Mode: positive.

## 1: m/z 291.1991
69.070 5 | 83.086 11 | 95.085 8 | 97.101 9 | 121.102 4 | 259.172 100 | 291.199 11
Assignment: Mass differences fit CH4O to 259.172. Candidate ion formulas, none certain: C15H31O3S+ (100% of fragment height). Top candidate: [M+H]+ of C15H30O3S. If C15H31O3S+: assigned ions: 259.172 C14H27O2S+, 97.101 C7H13+, 95.085 C7H11+, 83.086 C6H11+, 69.070 C5H9+. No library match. Retention time: 674 s.

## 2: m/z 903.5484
155.010 3 | 216.062 5 C5H15NO6P+ | 311.258 92 C19H35O3+ | 452.276 100 | 903.544 15 precursor
Assignment: Best ion formula, uncertain: C42H85N2O14P2+. Likely class: Glycerophospholipids. Confidence 0.82. Retention time: 707 s.

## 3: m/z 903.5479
155.010 4 | 216.064 5 C5H15NO6P+ | 311.258 87 C19H35O3+ | 452.277 100 | 903.543 15 precursor
Assignment: Best ion formula, uncertain: C42H85N2O14P2+. Likely class: Glycerophospholipids. Confidence 0.82. Retention time: 710 s.

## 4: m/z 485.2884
71.085 4 C5H11+ | 85.101 8 C6H13+ | 98.984 19 H4O4P+ | 109.101 5 C8H13+ | 155.010 12 C3H8O5P+ | 247.059 3 | 313.274 100 C19H37O3+ | 449.267 5 C22H42O7P+ loss of 2 H2O | 467.280 2
Assignment: Tentatively the lipid LPG 16:0 (C22H45O9P, [M+H]+). Confidence 0.69. Retention time: 745 s.

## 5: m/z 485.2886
71.085 5 C5H11+ | 85.101 7 C6H13+ | 95.085 8 C7H11+ | 98.984 20 H4O4P+ | 109.101 5 C8H13+ | 155.010 11 C3H8O5P+ | 247.058 3 | 313.274 100 C19H37O3+ | 449.266 5 C22H42O7P+ loss of 2 H2O
Assignment: Tentatively the lipid LPG 16:0 (C22H45O9P, [M+H]+). Confidence 0.70. Retention time: 746 s.

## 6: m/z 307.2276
81.070 7 C6H9+ | 95.049 9 C6H7O+ | 105.069 4 C8H9+ | 109.064 52 C7H9O+ | 165.127 27 C11H17O+ | 251.165 12 C15H23O3+ loss of C4H8 | 307.227 100 precursor
Assignment: Likely formula C19H30O3 ([M+H]+, ion C19H31O3+). Confidence 0.75. Retention time: 753 s.
Structure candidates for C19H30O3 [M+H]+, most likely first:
  9-(3-methyl-5-pentylfuran-2-yl)non-8-enoic acid, CCCCCc1cc(C)c(C=CCCCCCCC(=O)O)o1 (0.20)
  not listed (0.80)

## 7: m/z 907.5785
155.010 3 | 216.063 5 C5H15NO6P+ | 313.274 85 C19H37O3+ | 436.282 5 | 454.292 100 | 907.575 21 precursor
Assignment: Best ion formula, uncertain: C42H89N2O14P2+. Confidence 0.84. Retention time: 756 s.

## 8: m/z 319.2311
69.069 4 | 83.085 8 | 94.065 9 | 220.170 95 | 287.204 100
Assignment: Mass differences fit CH4O to 287.204. By mass alone: 94.065 C6H8N+, 83.085 C6H11+. Formula: undetermined. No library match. Retention time: 765 s.

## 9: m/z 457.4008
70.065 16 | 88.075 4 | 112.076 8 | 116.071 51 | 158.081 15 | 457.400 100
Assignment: By mass alone: 116.071 C5H10NO2+, 112.076 C6H10NO+, 88.075 C4H10NO+, 70.065 C4H8N+. Often a marker: 70.065 (proline immonium); isomers are possible. Candidate ion formulas, none certain: C26H53N2O4+ (100% of fragment height). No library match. Retention time: 773 s.

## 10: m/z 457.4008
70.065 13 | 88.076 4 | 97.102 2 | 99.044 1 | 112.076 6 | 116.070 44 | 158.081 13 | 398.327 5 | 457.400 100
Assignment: Mass differences fit C3H9N to 398.327. Candidate ion formulas, none certain: C26H53N2O4+ (100% of fragment height). Top candidate: [M+H]+ of C26H52N2O4. If C26H53N2O4+: fragments: 398.327 C23H44NO4+, 158.081 C7H12NO3+, 116.070 C5H10NO2+, 112.076 C6H10NO+, 97.102 C7H13+, 88.076 C4H10NO+, 70.065 C4H8N+. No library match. Retention time: 774 s.

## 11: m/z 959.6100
155.010 4 | 216.063 6 C5H15NO6P+ | 308.297 7 | 339.290 81 C21H39O3+ | 480.309 100 | 959.608 22 precursor
Assignment: Best ion formula, uncertain: C46H93N2O14P2+. Likely class: Glycerophospholipids. Confidence 0.77. Retention time: 775 s.

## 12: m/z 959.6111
155.010 4 | 216.063 5 C5H15NO6P+ | 308.294 7 C20H38NO+ | 339.290 85 C21H39O3+ | 480.308 100 | 959.606 25 precursor
Assignment: Best ion formula, uncertain: C46H93N2O14P2+. Likely class: Glycerophospholipids. Confidence 0.77. Retention time: 777 s.

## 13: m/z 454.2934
70.065 36 C4H8N+ | 88.076 6 C4H10NO+ | 112.076 15 C6H10NO+ | 116.070 100 C5H10NO2+
Assignment: Likely the lipid LPE 16:0 (C21H44NO7P, [M+H]+). This scan alone may not settle the call. Confidence 0.82. Retention time: 779 s.

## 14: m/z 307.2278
81.070 4 C6H9+ | 95.049 6 C6H7O+ | 105.069 4 C8H9+ | 109.065 52 C7H9O+ | 110.068 3 | 121.064 3 C8H9O+ | 123.080 3 C8H11O+ | 133.103 2 | 165.127 13 C11H17O+ | 307.227 100 precursor
Assignment: Likely formula C19H30O3 ([M+H]+, ion C19H31O3+). Confidence 0.75. Retention time: 867 s.
Structure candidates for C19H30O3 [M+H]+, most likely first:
  9-(3-methyl-5-pentylfuran-2-yl)non-8-enoic acid, CCCCCc1cc(C)c(C=CCCCCCCC(=O)O)o1 (0.20)
  not listed (0.80)

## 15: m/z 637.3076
83.049 6 C5H7O+ | 147.117 21 C11H15+ | 163.016 4 C5H8O4P+ | 239.046 10 C11H12O4P+ | 337.024 65 | 393.086 39 C15H23O8P2+ | 525.181 15 C25H35O8P2+ | 581.242 27 C29H43O8P2+ loss of C4H8 | 637.304 100 precursor
Assignment: Tentatively CC(C)(C)c1ccc(OP2(=O)OCC3(CO2)COP(=O)(Oc2ccc(C(C)(C)C)cc2C(C)(C)C)OC3)c(C(C)(C)C)c1 (C33H50O8P2, [M+H]+). Confidence 0.64. Retention time: 1001 s.
Structure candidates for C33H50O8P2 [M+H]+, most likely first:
  CC(C)(C)c1ccc(OP2(=O)OCC3(CO2)COP(=O)(Oc2ccc(C(C)(C)C)cc2C(C)(C)C)OC3)c(C(C)(C)C)c1 (0.64)
  not listed (0.36)

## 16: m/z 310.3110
69.070 8 C5H9+ | 83.085 20 C6H11+ | 95.085 12 C7H11+ | 97.101 16 C7H13+ | 121.101 7 C9H13+ | 125.096 4 C8H13O+ | 135.117 8 C10H15+ | 149.132 5 C11H17+ | 212.201 3 C13H26NO+ loss of C7H14 | 275.274 9 C20H35+ loss of H2O + NH3 | 293.284 19 C20H37O+ loss of NH3 | 310.310 100 precursor
Assignment: Tentatively the lipid FA 20:1 amide (C20H39NO, [M+H]+). Confidence 0.51. Retention time: 1045 s.

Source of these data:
Species: Vibrio
MS platform: impact II
Strain: Ofav2-20
Medium: agar
Extract: Wet
Title: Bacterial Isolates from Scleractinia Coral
